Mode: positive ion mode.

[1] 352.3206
top, over 50%	81.0700 [C6H9+],95.0859 [C7H11+]
high, 20 to 50%	57.0714,83.0857 [C6H11+],97.1007 [C7H13+],109.1024,123.1168 [C9H15+],137.1316 [C10H17+],141.1265 [C9H17O+],195.1743 [C13H23O+],317.2828 [C22H37O+ loss of H2O + NH3],335.2935 [C22H39O2+ loss of NH3]
mid, 5 to 20%	69.0700 [C5H9+],71.0862 [C5H11+]
ID: Ion C22H42NO2+, likely [M+NH4]+ of C22H38O2; structure open. This scan alone may not settle the call. (p = 0.85).

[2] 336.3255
top, over 50%	55.0546 [C4H7+],69.0709 [C5H9+],81.0697 [C6H9+],95.0862 [C7H11+],97.1011 [C7H13+],109.1006 [C8H13+]
high, 20 to 50%	57.0702 [C4H9+],67.0548 [C5H7+],83.0850 [C6H11+],119.0857 [C9H11+],123.1170 [C9H15+],137.1304,147.1169 [C11H15+],165.1244
ID: A weak lead: FA 22:2 amide, C22H41NO, [M+H]+. (p = 0.59).

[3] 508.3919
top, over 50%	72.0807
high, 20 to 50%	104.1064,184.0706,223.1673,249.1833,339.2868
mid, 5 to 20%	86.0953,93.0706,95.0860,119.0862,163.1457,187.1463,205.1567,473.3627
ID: Fragments with one fitting formula: 119.0862 C9H11+, 104.1064 C5H14NO+, 95.0860 C7H11+, 93.0706 C7H9+, 86.0953 C5H12N+, 72.0807 C4H10N+. Often a marker: 104.1064 (choline); isomers are possible. Formula: undetermined. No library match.

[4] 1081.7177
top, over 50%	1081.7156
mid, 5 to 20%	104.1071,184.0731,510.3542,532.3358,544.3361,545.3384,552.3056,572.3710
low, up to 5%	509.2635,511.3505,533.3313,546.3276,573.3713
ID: Fragments with one fitting formula: 104.1071 C5H14NO+. Often a marker: 104.1071 (choline); isomers are possible. Formula: undetermined. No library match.

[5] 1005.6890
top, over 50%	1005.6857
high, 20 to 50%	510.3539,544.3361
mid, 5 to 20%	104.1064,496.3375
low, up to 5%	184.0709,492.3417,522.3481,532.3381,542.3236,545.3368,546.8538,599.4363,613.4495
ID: Fragments with one fitting formula: 104.1064 C5H14NO+. Often a marker: 104.1064 (choline); isomers are possible. Formula: undetermined. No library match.

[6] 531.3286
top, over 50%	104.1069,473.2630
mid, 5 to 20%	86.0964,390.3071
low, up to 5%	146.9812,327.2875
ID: Fragments with one fitting formula: 104.1069 C5H14NO+, 86.0964 C5H12N+. Often a marker: 104.1069 (choline); isomers are possible. Formula: undetermined. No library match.

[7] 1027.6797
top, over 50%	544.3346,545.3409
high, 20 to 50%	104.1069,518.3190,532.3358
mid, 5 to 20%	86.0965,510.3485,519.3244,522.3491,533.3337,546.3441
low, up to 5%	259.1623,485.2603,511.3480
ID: Fragments with one fitting formula: 104.1069 C5H14NO+, 86.0965 C5H12N+. Often a marker: 104.1069 (choline); isomers are possible. Formula: undetermined. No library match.

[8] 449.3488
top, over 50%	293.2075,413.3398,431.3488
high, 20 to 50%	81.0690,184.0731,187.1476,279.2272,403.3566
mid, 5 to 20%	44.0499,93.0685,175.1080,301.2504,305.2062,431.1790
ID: Fragments with one fitting formula: 44.0499 C2H6N+. Formula: undetermined. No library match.

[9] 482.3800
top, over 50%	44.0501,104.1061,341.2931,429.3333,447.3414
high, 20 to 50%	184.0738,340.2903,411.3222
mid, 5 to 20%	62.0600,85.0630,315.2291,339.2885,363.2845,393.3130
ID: Neutral losses: H2O + NH3 to 447.3414. Fragments with one fitting formula: 104.1061 C5H14NO+, 62.0600 C2H8NO+, 44.0501 C2H6N+. Often a marker: 104.1061 (choline); isomers are possible. Formula: undetermined. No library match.

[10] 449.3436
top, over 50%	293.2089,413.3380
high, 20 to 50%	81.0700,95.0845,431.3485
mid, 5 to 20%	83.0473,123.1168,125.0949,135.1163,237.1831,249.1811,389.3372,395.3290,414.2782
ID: Fragments with one fitting formula: 135.1163 C10H15+, 123.1168 C9H15+, 81.0700 C6H9+. Formula: undetermined. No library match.

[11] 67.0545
top, over 50%	41.0389 [C3H5+ loss of C2H2]
high, 20 to 50%	40.0269,67.0551 [precursor]
mid, 5 to 20%	51.0219 [C4H3+ loss of CH4],65.2720
low, up to 5%	65.5137
ID: Ion formula probably C5H7+. This scan alone may not settle the call. (p = 0.87).

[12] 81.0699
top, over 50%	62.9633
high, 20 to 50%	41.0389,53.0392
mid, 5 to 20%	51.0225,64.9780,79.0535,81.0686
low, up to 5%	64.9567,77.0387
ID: Ion formula probably C6H9+. Possibly formed in the source.

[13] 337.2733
top, over 50%	81.0700 [C6H9+],95.0860 [C7H11+]
high, 20 to 50%	55.0541 [C4H7+],57.0335 [C3H5O+],67.0545 [C5H7+],69.0693 [C5H9+],93.0690 [C7H9+],97.1016 [C7H13+],109.1012 [C8H13+],149.1325 [C11H17+],337.2717 [precursor]
mid, 5 to 20%	57.0697 [C4H9+],119.0856 [C9H11+],137.1300
ID: A weak lead: MG 18:2, C21H38O4, [M+H-H2O]+. (p = 0.68).

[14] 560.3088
top, over 50%	104.1068 [C5H14NO+]
high, 20 to 50%	501.2372 [C23H43KO7P+ loss of C3H9N],560.3091 [precursor]
mid, 5 to 20%	86.0956 [C5H12N+]
low, up to 5%	40.9623,99.0819,105.1107,163.1254,166.0885,249.1128,264.9744,391.1577,485.2649,502.2363
ID: Probably LPC 18:1, C26H52NO7P, as [M+K]+. (p = 0.86).

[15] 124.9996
top, over 50%	45.0342 [C2H5O+ loss of HPO3],98.9841 [H4O4P+ loss of C2H2]
high, 20 to 50%	80.9736 [H2O3P+ loss of C2H4O]
mid, 5 to 20%	62.9622,99.0232,125.0002 [precursor]
low, up to 5%	81.0088
ID: Ion C2H6O4P+, likely [M+H]+ of C2H5O4P; structure open. (p = 0.74).
Possible structures (probability): O=P1(O)OCCO1 as [M+H]+: 0.39; 2-Hydroxyethyl phosphate, O=P(O)(O)OCCO as [M+H-H2O]+: 0.08; other: 0.53

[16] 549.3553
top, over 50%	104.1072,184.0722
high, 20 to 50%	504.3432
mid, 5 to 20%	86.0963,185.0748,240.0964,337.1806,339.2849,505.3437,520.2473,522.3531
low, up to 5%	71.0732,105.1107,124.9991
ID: Fragments with one fitting formula: 104.1072 C5H14NO+, 86.0963 C5H12N+. Often a marker: 104.1072 (choline); isomers are possible. Formula candidates: C27H53N2O7S+ (81% of fragment height). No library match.

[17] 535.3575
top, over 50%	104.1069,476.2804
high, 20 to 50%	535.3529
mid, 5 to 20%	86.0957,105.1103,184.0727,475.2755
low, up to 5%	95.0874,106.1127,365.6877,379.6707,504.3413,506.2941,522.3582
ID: Fragments with one fitting formula: 104.1069 C5H14NO+, 86.0957 C5H12N+. Often a marker: 104.1069 (choline); isomers are possible. Formula: undetermined. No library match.

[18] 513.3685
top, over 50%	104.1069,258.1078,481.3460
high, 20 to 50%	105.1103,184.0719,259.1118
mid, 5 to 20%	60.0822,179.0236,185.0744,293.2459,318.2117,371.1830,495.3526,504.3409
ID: Fragments with one fitting formula: 104.1069 C5H14NO+. Often a marker: 104.1069 (choline); isomers are possible. Formula: undetermined. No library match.

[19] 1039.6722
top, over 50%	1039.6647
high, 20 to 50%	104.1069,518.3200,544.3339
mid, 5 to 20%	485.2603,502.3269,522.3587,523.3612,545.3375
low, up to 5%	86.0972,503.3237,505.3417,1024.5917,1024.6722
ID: Fragments with one fitting formula: 104.1069 C5H14NO+, 86.0972 C5H12N+. Often a marker: 104.1069 (choline); isomers are possible. Formula: undetermined. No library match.

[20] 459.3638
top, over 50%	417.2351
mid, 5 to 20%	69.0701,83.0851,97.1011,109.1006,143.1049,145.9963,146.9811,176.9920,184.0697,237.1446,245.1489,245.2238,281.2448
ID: Fragments with one fitting formula: 109.1006 C8H13+, 97.1011 C7H13+, 83.0851 C6H11+, 69.0701 C5H9+. Formula: undetermined. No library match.

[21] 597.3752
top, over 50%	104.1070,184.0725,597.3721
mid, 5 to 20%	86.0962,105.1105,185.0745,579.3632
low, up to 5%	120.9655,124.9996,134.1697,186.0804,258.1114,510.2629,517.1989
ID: Neutral losses: H2O to 579.3632. Fragments with one fitting formula: 104.1070 C5H14NO+, 86.0962 C5H12N+. Often a marker: 104.1070 (choline); isomers are possible. Formula: undetermined. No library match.

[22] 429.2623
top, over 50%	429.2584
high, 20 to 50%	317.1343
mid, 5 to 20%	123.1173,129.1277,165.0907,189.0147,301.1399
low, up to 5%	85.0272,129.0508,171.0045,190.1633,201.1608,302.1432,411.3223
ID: Fragments with one fitting formula: 123.1173 C9H15+. Formula: undetermined. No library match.

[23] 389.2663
top, over 50%	149.0228 [C8H5O3+]
high, 20 to 50%	69.0700 [C5H9+]
mid, 5 to 20%	55.0542 [C4H7+],57.0702 [C4H9+],67.0544 [C5H7+],71.0852 [C5H11+],111.1166 [C8H15+],389.2650 [precursor]
low, up to 5%	107.0844,136.1218,145.1021,147.1125,155.0868,218.1981
ID: Ion C24H37O4+, likely [M+H]+ of C24H36O4; structure open. (p = 0.83).
Possible structures for C24H36O4 [M+H]+ (probability): 2-O-(2-cyclohexylethyl) 1-O-octyl benzene-1,2-dicarboxylate, CCCCCCCCOC(=O)c1ccccc1C(=O)OCCC1CCCCC1: 0.13; CCCCC(CC)COC(=O)c1ccccc1C(=O)OCCC1CCCCC1: 0.13; 2-O-(2-ethylcyclohexyl) 1-O-octyl benzene-1,2-dicarboxylate, CCCCCCCCOC(=O)c1ccccc1C(=O)OC1CCCCC1CC: 0.05; other: 0.69

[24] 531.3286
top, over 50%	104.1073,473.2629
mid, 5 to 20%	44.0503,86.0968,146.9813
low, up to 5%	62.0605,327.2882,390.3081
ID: Fragments with one fitting formula: 104.1073 C5H14NO+, 86.0968 C5H12N+, 44.0503 C2H6N+. Often a marker: 104.1073 (choline); isomers are possible. Formula: undetermined. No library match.

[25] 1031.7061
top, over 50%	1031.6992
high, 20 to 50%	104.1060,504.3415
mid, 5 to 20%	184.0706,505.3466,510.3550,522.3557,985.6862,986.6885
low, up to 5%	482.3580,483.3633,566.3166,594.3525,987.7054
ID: Neutral losses: CH3NO to 986.6885. Fragments with one fitting formula: 104.1060 C5H14NO+. Often a marker: 104.1060 (choline); isomers are possible. Formula: undetermined. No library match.

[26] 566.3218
top, over 50%	104.1068 [C5H14NO+],507.2463 [C25H41NaO7P+ loss of C3H9N],566.3175 [precursor]
high, 20 to 50%	146.9808 [C2H5NaO4P+]
mid, 5 to 20%	86.0969 [C5H12N+],206.0176 [C4H10NNaO5P+],361.2756,383.2534,508.2502
low, up to 5%	67.0548,100.1106,162.9449,429.9632,461.2328
ID: Probably LPC 20:4, C28H50NO7P, as [M+Na]+. (p = 0.86).

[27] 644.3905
top, over 50%	585.3134 [C28H51NaO9P+ loss of C3H9N],644.3854 [precursor]
high, 20 to 50%	461.3218
mid, 5 to 20%	86.0959 [C5H12N+],123.0404 [C5H8NaO2+],146.9803 [C2H5NaO4P+],284.1246,361.2708,504.3392 [C24H52NNaO6P+],586.3184
low, up to 5%	286.0688,313.2726 [C19H37O3+],341.2901,505.3431
ID: Probably PC 23:1;O, C31H60NO9P, as [M+Na]+. (p = 0.74).

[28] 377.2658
top, over 50%	377.2652 [precursor]
high, 20 to 50%	57.0706 [C4H9+],69.0697 [C5H9+],71.0857 [C5H11+],81.0694 [C6H9+],95.0855 [C7H11+],109.1027,113.0566 [C4H10NaO2+],137.0937 [C7H14NaO+],158.1024,192.0235,359.2189
mid, 5 to 20%	107.0865 [C8H11+],218.0377
ID: Ion formula probably C21H38NaO4+. This spectrum alone may not be enough to confirm it. (p = 0.52).

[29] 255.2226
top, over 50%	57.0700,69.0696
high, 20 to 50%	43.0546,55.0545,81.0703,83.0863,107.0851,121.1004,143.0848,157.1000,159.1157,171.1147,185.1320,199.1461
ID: Fragments with one fitting formula: 55.0545 C4H7+, 43.0546 C3H7+. Formula: undetermined. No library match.

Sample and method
Sample origin: Homo sapiens
Mass spectrometer: 6545 Q-TOF LC/MS
Study: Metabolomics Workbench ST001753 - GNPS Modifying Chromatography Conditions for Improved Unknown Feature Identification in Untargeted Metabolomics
Keywords: GNPS
MassIVE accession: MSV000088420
